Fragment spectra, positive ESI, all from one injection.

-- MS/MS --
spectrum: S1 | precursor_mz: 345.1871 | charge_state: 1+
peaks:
163.0723: 531 [C6H7N6+]
177.0879: 1000 [C7H9N6+]
207.0984: 593
239.1246: 90 [C9H15N6O2+]
269.1350: 46 [C10H17N6O3+ (C3H8O2 lost)]
Annotation: Best ion formula, uncertain: C13H25N6O5+. This ion alone may not settle the call. Confidence 0.90. Observed at 4.3 min.

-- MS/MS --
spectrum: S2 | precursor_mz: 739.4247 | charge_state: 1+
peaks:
71.0490: 458 [C4H7O+]
85.0282: 1000 [C4H5O2+]
85.0646: 89 [C5H9O+]
109.1010: 88 [C8H13+]
113.0594: 84 [C6H9O2+]
129.0543: 462 [C6H9O3+]
147.0648: 172 [C6H11O4+]
147.1165: 96 [C11H15+]
157.1008: 183 [C12H13+]
253.1945: 698 [C19H25+]
254.1981: 88
271.2051: 239 [C19H27O+]
579.3149: 82 [C31H47O10+]
721.4135: 154 [C39H61O12+ (H2O lost)]
Annotation: [M+H]+ of C39H62O13; a weak lead is CC1OC(OC2C(OC3CCC4(C)C(=CCC5C4CCC4(C)C5CC5OC6(CCC(CO)CO6)C(C)C54)C3)OC(CO)C(O)C2O)C(O)C(O)C1O or something close to it. Likely class: Steroids and steroid derivatives. Confidence 0.52. Observed at 4.6 min.

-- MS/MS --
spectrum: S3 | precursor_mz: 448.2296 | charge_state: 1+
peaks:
81.0698: 9 [C6H9+]
95.0853: 8 [C7H11+]
136.0616: 10
286.1772: 186 [C16H25NNaO2+]
287.1798: 17
392.0654: 16
429.3027: 9
448.2296: 1000 [precursor]
Annotation: Best ion formula, uncertain: C22H35NNaO7+. Confidence 0.83. Observed at 4.3 min.

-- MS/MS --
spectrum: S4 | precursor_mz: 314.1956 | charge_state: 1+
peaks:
69.0698: 1000 [C5H9+]
86.0599: 295 [C4H8NO+]
99.0439: 517 [C5H7O2+]
123.1166: 428 [C9H15+]
147.1165: 547 [C11H15+]
165.1271: 896 [C11H17O+]
183.1376: 793 [C11H19O2+]
193.1220: 432 [C12H17O2+]
211.1324: 445 [C12H19O3+]
227.1176: 274
229.1430: 750 [C12H21O4+ (C4H7NO lost)]
255.1123: 685
297.1226: 742
314.1972: 575 [precursor]
Annotation: Best ion formula, uncertain: C16H28NO5+. This scan alone may not settle the call. Confidence 0.78. Observed at 4.2 min.

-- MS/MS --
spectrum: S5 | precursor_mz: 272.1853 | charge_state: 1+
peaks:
62.0602: 433 [C2H8NO+]
81.0697: 81 [C6H9+]
105.0697: 78 [C8H9+]
133.1010: 153 [C10H13+]
147.1165: 162 [C11H15+]
151.1115: 110 [C10H15O+]
165.1272: 80 [C11H17O+]
193.1220: 330 [C12H17O2+ (C2H9NO2 lost)]
208.1691: 105 [C13H22NO+ (CH2O2 + H2O lost)]
236.1641: 1000 [C14H22NO2+ (2 H2O lost)]
237.1674: 96
254.1746: 771 [C14H24NO3+ (H2O lost)]
255.1780: 82
272.1858: 152 [precursor]
Annotation: A weak lead: NAE 12:2;O2, C14H25NO4, [M+H]+. Confidence 0.52. Observed at 4.6 min.

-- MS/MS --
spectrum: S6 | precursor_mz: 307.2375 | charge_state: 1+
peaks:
69.0699: 43 [C5H9+]
95.0854: 645 [C7H11+]
105.0697: 290 [C8H9+]
107.0854: 60 [C8H11+]
122.0962: 744 [C8H12N+]
123.0802: 120 [C8H11O+]
123.0996: 43
141.0908: 62 [C8H13O2+]
149.0959: 45 [C10H13O+]
167.1064: 42 [C10H15O2+]
262.1797: 1000 [C16H24NO2+ (C2H7N lost)]
263.1831: 86
288.1952: 48
Annotation: Best ion formula, uncertain: C18H31N2O2+. Confidence 0.63. Observed at 4.5 min.

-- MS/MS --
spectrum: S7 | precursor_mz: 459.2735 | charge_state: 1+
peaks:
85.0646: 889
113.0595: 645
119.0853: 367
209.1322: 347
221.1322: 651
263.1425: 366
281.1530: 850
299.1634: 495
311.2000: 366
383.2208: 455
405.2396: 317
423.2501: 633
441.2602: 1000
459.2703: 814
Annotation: Small ions: 119.0853 C9H11+, 113.0595 C6H9O2+, 85.0646 C5H9O+. Observed at 4.4 min.

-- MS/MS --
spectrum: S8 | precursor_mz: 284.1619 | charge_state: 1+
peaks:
177.0880: 1000 [C9H14NaO2+]
178.0919: 114
207.0985: 173
284.1615: 764 [precursor]
Annotation: Best ion formula, uncertain: C16H23NNaO2+. Confidence 0.51. Observed at 4.5 min.

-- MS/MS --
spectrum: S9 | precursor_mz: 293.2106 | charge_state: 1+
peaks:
67.0542: 162 [C5H7+]
81.0698: 193 [C6H9+]
95.0854: 285 [C7H11+]
107.0854: 223 [C8H11+]
109.1010: 308 [C8H13+]
121.0282: 416 [C7H5O2+]
121.1010: 149 [C9H13+]
133.1010: 139 [C10H13+]
145.1009: 223 [C11H13+]
229.0855: 235
257.0804: 1000
257.1896: 192 [C18H25O+ (2 H2O lost)]
275.0909: 335
275.1999: 652 [C18H27O2+ (H2O lost)]
Annotation: The ion is C18H29O3+. Confidence 1.00. Observed at 4.2 min.

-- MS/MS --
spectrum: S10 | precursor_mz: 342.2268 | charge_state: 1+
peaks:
69.0698: 317 [C5H9+]
93.0697: 345 [C7H9+]
95.0854: 1000 [C7H11+]
107.0853: 618 [C8H11+]
109.1010: 406 [C8H13+]
121.1009: 340 [C9H13+]
127.1115: 953 [C8H15O+]
147.1165: 558 [C11H15+]
165.1271: 646 [C11H17O+]
211.1321: 418 [C12H19O3+]
277.2156: 468
289.2155: 842
307.2255: 608
325.2367: 294
Annotation: Ion C18H32NO5+, likely [M+NH4]+ of C18H28O5; structure open. Confidence 0.84. Observed at 4.2 min.
Possible structures for C18H28O5 [M+NH4]+ (probability): Hymeglusin, CC(=CC(=O)O)C=C(C)CC(C)CCCCC1OC(=O)C1CO: 0.31 | CC(=CC(=O)O)C=C(C)C(C)CCCCCC1OC(=O)C1CO: 0.04 | none of these: 0.65

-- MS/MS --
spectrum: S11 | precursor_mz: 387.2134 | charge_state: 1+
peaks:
81.0697: 55 [C6H9+]
95.0854: 50 [C7H11+]
107.0854: 30 [C8H11+]
109.1010: 37 [C8H13+]
121.1010: 26 [C9H13+]
123.1166: 31 [C9H15+]
137.1324: 30 [C10H17+]
147.1167: 26 [C11H15+]
203.0522: 41
203.0700: 28 [C12H11O3+]
204.0736: 35
247.1665: 588 [C14H24NaO2+]
248.1700: 52
387.2133: 1000 [precursor]
Annotation: Ion C21H32NaO5+, likely [M+Na]+ of C21H32O5; structure open. Confidence 0.89. Observed at 4.5 min.
Possible structures for C21H32O5 [M+Na]+ (probability): Talarolutin B, CC1CC(=O)C2=C(O1)OC1(C)CCC3C(C)(C)C(O)CC(O)C3(C)C1C2: 0.18 | Tricycloalternarene E, CC(CO)CCCC(C)C1=CCC2(C)OC3=C(CC12O)C(=O)C(O)CC3: 0.04 | Tricycloalternarene 6b, CC(CCC(O)C(C)(C)O)C1=CCC2(C)OC3=C(CC12)C(=O)C(O)CC3: 0.03 | Tricycloalternarene 6a, CC(CCC(O)C(C)(C)O)C1=CCC2(C)OC3=C(CC12)C(=O)CCC3O: 0.03 | none of these: 0.72

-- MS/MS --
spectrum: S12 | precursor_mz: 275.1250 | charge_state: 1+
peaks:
69.0698: 138 [C5H9+]
83.0854: 144 [C6H11+]
90.0548: 243
95.0854: 88 [C7H11+]
105.0697: 53 [C8H9+]
107.0853: 85 [C8H11+]
109.1010: 75 [C8H13+]
111.0802: 153 [C7H11O+]
126.0911: 108
167.1427: 76 [C11H19O+]
238.1798: 62
256.1903: 271
257.1926: 95
275.1248: 1000 [precursor]
Annotation: Ion C14H20NaO4+, likely [M+Na]+ of C14H20O4; structure open. This ion alone may not settle the call. Confidence 0.84. Observed at 4.5 min.

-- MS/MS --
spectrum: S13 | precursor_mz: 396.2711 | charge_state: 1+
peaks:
69.0699: 5 [C5H9+]
95.0854: 7 [C7H11+]
109.1012: 7 [C8H13+]
238.1409: 5 [C11H21NNaO3+]
377.2297: 11
378.2617: 62 [C20H37NNaO4+ (H2O lost)]
379.2592: 9
396.2716: 1000 [precursor]
Annotation: Best ion formula, uncertain: C20H39NNaO5+. This ion alone may not settle the call. Confidence 0.87. Observed at 4.4 min.

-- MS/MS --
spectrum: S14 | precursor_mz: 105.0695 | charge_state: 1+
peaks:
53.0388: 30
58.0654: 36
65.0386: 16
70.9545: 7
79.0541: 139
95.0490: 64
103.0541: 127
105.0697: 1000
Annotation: The ion is C8H9+. Observed at 4.6 min.

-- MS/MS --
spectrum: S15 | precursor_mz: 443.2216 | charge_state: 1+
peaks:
95.0853: 13 [C7H11+]
177.0880: 85
207.0985: 65
283.1678: 13
337.1586: 14 [C12H22N6NaO4+]
351.1749: 23 [C13H24N6NaO4+ (C3H8O3 lost)]
381.1848: 162 [C14H26N6NaO5+ (C2H6O2 lost)]
382.1877: 17
383.2005: 50 [C14H28N6NaO5+ (C2H4O2 lost)]
407.2512: 16
413.2111: 109 [C15H30N6NaO6+ (CH2O lost)]
414.2138: 14
425.2605: 21
443.2215: 1000 [precursor]
Annotation: [M+Na]+ of C16H32N6O7; a weak lead is COCOCN(COC)c1nc(N(COC)COC)nc(N(COC)COC)n1 or something close to it. Confidence 0.51. Observed at 4.5 min.
Possible structures for C16H32N6O7 [M+Na]+ (probability): COCOCN(COC)c1nc(N(COC)COC)nc(N(COC)COC)n1: 0.20 | COCN(COC)c1nc(N(COC)COC)nc(N(COC)COCCO)n1 (in silico): 0.04 | none of these: 0.76

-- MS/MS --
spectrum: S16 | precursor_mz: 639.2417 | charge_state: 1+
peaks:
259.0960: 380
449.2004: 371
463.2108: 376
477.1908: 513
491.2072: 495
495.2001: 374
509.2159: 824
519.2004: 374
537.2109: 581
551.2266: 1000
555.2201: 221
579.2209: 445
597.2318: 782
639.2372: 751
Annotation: Mass differences fit C2H2O to 597.2318, C2H4O2 to 579.2209, C6H10O5 to 477.1908, C6H8O6 to 463.2108. Formula candidates: C34H39O12+, score 0.73. Top candidate: [M+H]+ of C34H38O12. If C34H39O12+: fragments: 597.2318 C32H37O11+, 579.2209 C32H35O10+, 555.2201 C30H35O10+, 551.2266 C31H35O9+, 537.2109 C30H33O9+, 519.2004 C30H31O8+, 509.2159 C29H33O8+, 495.2001 C28H31O8+, 491.2072 C29H31O7+, 477.1908 C28H29O7+, 463.2108 C28H31O6+, 259.0960 C15H15O4+. Observed at 4.5 min.

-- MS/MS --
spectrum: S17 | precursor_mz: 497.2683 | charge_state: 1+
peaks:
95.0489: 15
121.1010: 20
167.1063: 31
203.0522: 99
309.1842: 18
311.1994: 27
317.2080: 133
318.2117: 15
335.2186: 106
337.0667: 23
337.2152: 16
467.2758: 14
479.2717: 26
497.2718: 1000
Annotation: Small ions: 121.1010 C9H13+, 95.0489 C6H7O+. Observed at 4.3 min.

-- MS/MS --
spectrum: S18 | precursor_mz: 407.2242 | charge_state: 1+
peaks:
163.0723: 301 [C6H7N6+]
177.0880: 872 [C7H9N6+]
207.0986: 1000 [C8H11N6O+]
208.1020: 50
239.1247: 138
253.1402: 136
257.1167: 68
269.1352: 203
283.1507: 381
301.1609: 129 [C11H21N6O4+]
315.1765: 40 [C12H23N6O4+ (C3H8O3 lost)]
389.2432: 84
Annotation: Ion C15H31N6O7+, likely [M+H]+ of C15H30N6O7; structure open. Confidence 0.75. Observed at 4.5 min.
Possible structures for C15H30N6O7 [M+H]+ (probability): COCOCN(COC)c1nc(N(CO)COC)nc(N(COC)COC)n1: 0.49 | none of these: 0.51

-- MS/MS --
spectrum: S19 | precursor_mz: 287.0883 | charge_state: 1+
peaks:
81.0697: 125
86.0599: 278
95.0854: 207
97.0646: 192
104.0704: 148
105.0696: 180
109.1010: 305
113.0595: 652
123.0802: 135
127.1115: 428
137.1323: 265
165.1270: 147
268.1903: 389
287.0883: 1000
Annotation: Best ion formula, uncertain: C14H16NaO5+. Observed at 4.3 min.

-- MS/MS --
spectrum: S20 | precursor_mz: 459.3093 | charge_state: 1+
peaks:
69.0699: 307 [C5H9+]
81.0698: 377 [C6H9+]
85.0646: 327 [C5H9O+]
95.0854: 491 [C7H11+]
123.1166: 505 [C9H15+]
157.1009: 361 [C12H13+]
173.0958: 359 [C12H13O+]
199.1115: 328 [C14H15O+]
281.1533: 327
283.1691: 309 [C19H23O2+]
405.2837: 380
423.2448: 1000
441.2589: 341
441.3018: 373
Annotation: Best ion formula, uncertain: C28H43O5+. Likely class: Steroids and steroid derivatives. Confidence 0.61. Observed at 4.5 min.

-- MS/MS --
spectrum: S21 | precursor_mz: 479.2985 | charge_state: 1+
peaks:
69.0698: 529 [C5H9+]
85.0647: 707 [C5H9O+]
97.0647: 686 [C6H9O+]
113.0595: 484 [C6H9O2+]
145.1011: 396 [C11H13+]
163.1113: 705 [C11H15O+]
223.1479: 448 [C17H19+]
283.1690: 1000
301.1794: 681 [C19H25O3+]
313.2158: 430 [C21H29O2+]
407.2565: 394 [C27H35O3+ (H8O4 lost)]
425.2670: 876 [C27H37O4+ (3 H2O lost)]
443.2772: 748 [C27H39O5+ (2 H2O lost)]
461.2907: 933
Annotation: Best ion formula, uncertain: C27H43O7+. Confidence 0.90. Observed at 4.5 min.

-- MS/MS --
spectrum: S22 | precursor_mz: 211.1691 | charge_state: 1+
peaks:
55.0545: 209 [C4H7+]
57.0701: 713 [C4H9+]
67.0543: 104 [C5H7+]
71.0491: 1000 [C4H7O+]
81.0698: 105 [C6H9+]
83.0490: 865 [C5H7O+]
85.0647: 603 [C5H9O+]
109.1010: 235 [C8H13+]
125.0959: 113 [C8H13O+ (C5H10O lost)]
137.0959: 555 [C9H13O+ (C4H10O lost)]
151.1114: 102 [C10H15O+ (C3H8O lost)]
170.1171: 106
193.1220: 120
193.1585: 107 [C13H21O+ (H2O lost)]
Annotation: Ion C13H23O2+, likely [M+H]+ of C13H22O2; structure open. Confidence 0.81. Observed at 4.4 min.

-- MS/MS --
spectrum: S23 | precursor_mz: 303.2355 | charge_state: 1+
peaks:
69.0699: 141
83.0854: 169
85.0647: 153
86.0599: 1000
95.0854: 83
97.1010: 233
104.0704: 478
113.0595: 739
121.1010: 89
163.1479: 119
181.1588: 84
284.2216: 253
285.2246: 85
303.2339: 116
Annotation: Small ions: 97.1010 C7H13+, 95.0854 C7H11+, 86.0599 C4H8NO+, 85.0647 C5H9O+, 83.0854 C6H11+, 69.0699 C5H9+. Observed at 4.3 min.

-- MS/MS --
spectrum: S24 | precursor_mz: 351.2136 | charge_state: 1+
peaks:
67.0543: 46 [C5H7+]
69.0699: 27 [C5H9+]
81.0698: 57 [C6H9+]
93.0697: 36 [C7H9+]
95.0853: 53 [C7H11+]
105.0699: 28 [C8H9+]
107.0853: 42 [C8H11+]
109.1011: 33 [C8H13+]
119.0852: 28 [C9H11+]
186.0547: 27
206.1172: 264
277.2158: 47 [C18H29O2+ (H3NaO3 lost)]
333.2048: 49
351.2135: 1000 [precursor]
Annotation: Ion C18H32NaO5+, likely [M+Na]+ of C18H32O5; structure open. This scan alone may not settle the call. Confidence 0.88. Observed at 4.4 min.

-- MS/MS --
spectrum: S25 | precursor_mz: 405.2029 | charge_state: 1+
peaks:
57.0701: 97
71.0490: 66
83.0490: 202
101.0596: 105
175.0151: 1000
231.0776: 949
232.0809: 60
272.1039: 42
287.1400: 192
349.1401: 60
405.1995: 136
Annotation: Small ions: 101.0596 C5H9O2+, 83.0490 C5H7O+, 71.0490 C4H7O+, 57.0701 C4H9+. Formula candidates: C24H30NaO4+, score 0.18. Observed at 4.4 min.

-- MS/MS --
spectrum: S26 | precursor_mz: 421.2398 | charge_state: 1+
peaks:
177.0880: 1000 [C7H9N6+]
178.0922: 46
207.0985: 910 [C8H11N6O+]
208.1022: 52
253.1406: 63
283.1508: 497
301.1614: 52 [C11H21N6O4+]
329.1924: 60 [C13H25N6O4+ (C3H8O3 lost)]
Annotation: Likely COCOCN(COC)c1nc(N(COC)COC)nc(N(COC)COC)n1 (C16H32N6O7, [M+H]+). Likely class: Organonitrogen compounds. Confidence 0.76. Observed at 4.5 min.
Possible structures for C16H32N6O7 [M+H]+ (probability): COCOCN(COC)c1nc(N(COC)COC)nc(N(COC)COC)n1: 0.76 | none of these: 0.24

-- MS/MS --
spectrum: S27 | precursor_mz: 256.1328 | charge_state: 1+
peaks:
91.0541: 197 [C7H7+]
121.0646: 1000 [C8H9O+]
122.0679: 49
138.0911: 685 [C8H12NO+]
256.1328: 399 [precursor]
Annotation: [M+H]+ of C16H17NO2; best candidate, uncertain: N-[2-(4-hydroxyphenyl)ethyl]-2-phenylacetamide, O=C(Cc1ccccc1)NCCc1ccc(O)cc1. Confidence 0.66. Observed at 4.4 min.
Possible structures for C16H17NO2 [M+H]+ (probability): N-[2-(4-hydroxyphenyl)ethyl]-2-phenylacetamide, O=C(Cc1ccccc1)NCCc1ccc(O)cc1: 0.66 | none of these: 0.34

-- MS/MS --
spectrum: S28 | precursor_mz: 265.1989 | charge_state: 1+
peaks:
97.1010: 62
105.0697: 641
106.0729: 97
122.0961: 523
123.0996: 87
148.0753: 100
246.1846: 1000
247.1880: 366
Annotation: Small ions: 105.0697 C8H9+, 97.1010 C7H13+. Observed at 4.5 min.

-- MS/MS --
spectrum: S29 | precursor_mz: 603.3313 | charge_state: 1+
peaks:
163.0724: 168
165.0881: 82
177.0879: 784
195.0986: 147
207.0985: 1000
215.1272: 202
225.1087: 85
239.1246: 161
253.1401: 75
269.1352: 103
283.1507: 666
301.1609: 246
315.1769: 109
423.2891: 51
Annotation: No confident match or formula. Observed at 4.3 min.

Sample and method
Source: Alternaria
Acquired on: Q Exactive
Study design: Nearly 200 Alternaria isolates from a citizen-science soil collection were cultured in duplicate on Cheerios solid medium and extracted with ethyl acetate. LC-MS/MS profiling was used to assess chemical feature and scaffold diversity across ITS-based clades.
Extract: ethyl acetate
Material: fungal culture extract
Method: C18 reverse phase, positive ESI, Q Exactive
Time: 3 weeks
Dataset: Chemical and Genetic Fungal Diversity
Tags: LCMS, ALTERNARIA
Accession: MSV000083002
